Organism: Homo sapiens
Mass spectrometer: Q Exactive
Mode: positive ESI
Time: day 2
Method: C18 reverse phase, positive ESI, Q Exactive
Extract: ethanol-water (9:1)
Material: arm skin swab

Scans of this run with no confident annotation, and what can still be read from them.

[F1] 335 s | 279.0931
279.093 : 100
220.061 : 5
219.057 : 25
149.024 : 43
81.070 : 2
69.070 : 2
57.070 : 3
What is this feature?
Ion formula probably C18H16OP+.

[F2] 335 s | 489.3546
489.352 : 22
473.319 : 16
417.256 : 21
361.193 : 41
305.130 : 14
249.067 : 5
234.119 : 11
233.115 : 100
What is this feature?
Likely formula C28H50O5 ([M+Na]+, ion C28H50NaO5+).

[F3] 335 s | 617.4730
617.479 : 100 (precursor)
333.168 : 36 (C19H25O5+)
319.223 : 74 (C15H31N2O5+)
133.086 : 43
89.060 : 57
87.044 : 14 (C4H7O2+)
85.101 : 14 (C6H13+)
73.029 : 14 (C3H5O2+)
71.086 : 30 (C5H11+)
57.070 : 27 (C4H9+)
Identity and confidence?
Ion formula probably C33H65N2O8+. Another ion of the same compound would help confirm this.

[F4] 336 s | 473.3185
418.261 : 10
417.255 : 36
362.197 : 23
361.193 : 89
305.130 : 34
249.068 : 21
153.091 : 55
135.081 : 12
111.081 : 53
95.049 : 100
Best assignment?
Ion formula probably C29H46O3P+. A better scan would help confirm this.

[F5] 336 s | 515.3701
515.374 : 29 (precursor)
341.303 : 6 (C21H41O3+)
234.118 : 16
233.115 : 100 (C12H18NaO3+)
97.101 : 5 (C7H13+)
97.064 : 5 (C6H9O+)
95.086 : 16 (C7H11+)
89.060 : 8
81.070 : 6 (C6H9+)
57.070 : 5 (C4H9+)
What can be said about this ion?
Likely formula C30H52O5 ([M+Na]+, ion C30H52NaO5+).

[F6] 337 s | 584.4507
293.174 : 100 (C17H25O4+)
275.165 : 37 (C17H23O3+)
195.101 : 49 (C11H15O3+)
183.102 : 39 (C10H15O3+)
167.107 : 69 (C10H15O2+)
149.096 : 71 (C10H13O+)
121.101 : 28
99.044 : 27 (C5H7O2+)
89.060 : 31
81.070 : 32 (C6H9+)
Which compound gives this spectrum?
Ion formula probably C33H62NO7+.

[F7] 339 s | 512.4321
221.154 : 23 (C14H21O2+)
193.122 : 21 (C12H17O2+)
181.122 : 31 (C11H17O2+)
163.112 : 41 (C11H15O+)
151.076 : 100 (C9H11O2+)
145.101 : 33 (C11H13+)
139.076 : 22 (C8H11O2+)
109.065 : 31 (C7H9O+)
99.044 : 21 (C5H7O2+)
81.070 : 39 (C6H9+)
Which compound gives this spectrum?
Likely formula C30H54O5 ([M+NH4]+, ion C30H58NO5+).

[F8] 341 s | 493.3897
493.386 : 26 (precursor)
209.117 : 100 (C12H17O3+)
191.107 : 12 (C12H15O2+)
163.112 : 32 (C11H15O+)
149.097 : 33 (C10H13O+)
125.060 : 24 (C7H9O2+)
109.101 : 24 (C8H13+)
81.070 : 21 (C6H9+)
71.086 : 9 (C5H11+)
57.070 : 21 (C4H9+)
Which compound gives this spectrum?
Likely formula C30H52O5 ([M+H]+, ion C30H53O5+). Another ion of the same compound would help confirm this.

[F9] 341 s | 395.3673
395.367 : 100 (precursor)
159.117 : 73 (C12H15+)
147.117 : 60 (C11H15+)
145.101 : 86 (C11H13+)
133.101 : 54 (C10H13+)
95.086 : 48 (C7H11+)
89.060 : 42
81.070 : 75 (C6H9+)
71.086 : 57 (C5H11+)
57.070 : 53 (C4H9+)
Identity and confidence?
Likely formula C29H50O2 ([M+H-2H2O]+, ion C29H47+). Class: Steroids and steroid derivatives.

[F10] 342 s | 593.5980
327.337 : 22 (C20H43N2O+)
311.313 : 18
310.309 : 100 (C20H40NO+)
309.326 : 29 (C20H41N2+)
Identity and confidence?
[M+H]+ of C38H76N2O2; probably CCCCCCCCCCCCCCCCCC(=O)NCCNC(=O)CCCCCCCCCCCCCCCCC or a near isomer. Class: Fatty Acyls.
Candidates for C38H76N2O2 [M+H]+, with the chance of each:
0.75 CCCCCCCCCCCCCCCCCC(=O)NCCNC(=O)CCCCCCCCCCCCCCCCC
0.25 none of these

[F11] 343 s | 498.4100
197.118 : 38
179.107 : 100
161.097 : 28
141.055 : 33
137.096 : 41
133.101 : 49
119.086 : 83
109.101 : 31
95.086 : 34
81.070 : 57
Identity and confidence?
Small ions: 133.101 C10H13+, 119.086 C9H11+, 109.101 C8H13+, 95.086 C7H11+, 81.070 C6H9+.

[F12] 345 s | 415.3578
415.355 : 6 (precursor)
292.807 : 6
149.878 : 5
135.081 : 6 (C9H11O+)
120.089 : 6
119.086 : 100 (C9H11+)
109.101 : 6 (C8H13+)
95.086 : 6 (C7H11+)
83.086 : 46 (C6H11+)
55.055 : 20 (C4H7+)
Identity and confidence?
Likely formula C28H46O2 ([M+H]+, ion C28H47O2+). Class: Steroids and steroid derivatives.
Candidates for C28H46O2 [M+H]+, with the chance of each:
0.13 7-Ketocampesterol, CC(C)C(C)CCC(C)C1CCC2C3C(=O)C=C4CC(O)CCC4(C)C3CCC12C
0.09 CCC(CCCC1CCC2C3C(=O)C=C4CC(O)CCC4(C)C3CCC12C)C(C)C
0.05 CC(CCCC(C)(C)C)C1CCC2C3C(=O)C=C4CC(O)CCC4(C)C3CCC12C
0.03 CC(C)C(C)CCC(C)C1CCC2C3C(=O)C(=O)C4CCCCC4(C)C3CCC12C
0.70 none of these

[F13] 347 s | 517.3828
517.384 : 24 (precursor)
234.119 : 11
233.115 : 100 (C12H18NaO3+)
Annotation?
Likely formula C30H54O5 ([M+Na]+, ion C30H54NaO5+).

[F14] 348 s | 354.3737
354.374 : 100 (precursor)
324.120 : 3
287.216 : 2
284.294 : 11 (C18H38NO+)
193.900 : 3
111.117 : 3 (C8H15+)
95.086 : 3 (C7H11+)
88.076 : 3 (C4H10NO+)
71.086 : 3 (C5H11+)
57.070 : 3 (C4H9+)
What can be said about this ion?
Likely formula C23H47NO ([M+H]+, ion C23H48NO+).
Candidates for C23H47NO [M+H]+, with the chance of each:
0.08 amylamine-C18:0, CCCCCCCCCCCCCCCCCC(=O)NCCCCC
0.06 N-(3-methylbutan-2-yl)octadecanamide, CCCCCCCCCCCCCCCCCC(=O)NC(C)C(C)C
0.06 N-(3-methylbutyl)octadecanamide, CCCCCCCCCCCCCCCCCC(=O)NCCC(C)C
0.04 N-pentan-3-yloctadecanamide, CCCCCCCCCCCCCCCCCC(=O)NC(CC)CC
0.76 none of these

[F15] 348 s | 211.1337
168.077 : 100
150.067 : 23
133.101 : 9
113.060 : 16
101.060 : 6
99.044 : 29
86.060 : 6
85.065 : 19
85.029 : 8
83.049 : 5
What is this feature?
Likely formula C12H18O3 ([M+H]+, ion C12H19O3+).
